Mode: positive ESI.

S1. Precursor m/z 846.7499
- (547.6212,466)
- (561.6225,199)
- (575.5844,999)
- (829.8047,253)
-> Ion formula probably C53H100NO6+. This scan alone may not settle the call. RT 27.3 min.

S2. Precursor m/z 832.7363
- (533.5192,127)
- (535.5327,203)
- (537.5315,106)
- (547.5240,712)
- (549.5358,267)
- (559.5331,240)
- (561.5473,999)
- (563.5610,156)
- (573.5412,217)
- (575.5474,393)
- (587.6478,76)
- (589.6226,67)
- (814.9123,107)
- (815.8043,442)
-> Ion formula probably C52H98NO6+. RT 27.3 min.

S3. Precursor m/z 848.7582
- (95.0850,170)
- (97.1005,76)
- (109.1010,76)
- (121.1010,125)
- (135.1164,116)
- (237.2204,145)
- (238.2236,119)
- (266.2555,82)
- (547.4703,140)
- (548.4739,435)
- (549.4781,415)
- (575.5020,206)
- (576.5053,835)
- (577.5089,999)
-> Ion formula probably C53H100NO6+. What was isolated is the M+2 isotope of that ion. RT 27.4 min.

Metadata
Source given for the study: soil microbial community
Acquired on: LTQ Orbitrap Velos Pro
Preparation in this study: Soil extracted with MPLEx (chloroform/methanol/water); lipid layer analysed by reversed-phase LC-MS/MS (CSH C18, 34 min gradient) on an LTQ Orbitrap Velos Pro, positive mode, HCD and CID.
Material: arid grassland soil
Treatment: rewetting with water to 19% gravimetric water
Time: 180 min after wet-up
Method: LC-MS/MS positive mode, reversed-phase lipidomics
Study: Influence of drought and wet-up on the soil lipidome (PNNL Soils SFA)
Keywords: soil lipidomics, drought, wet-up
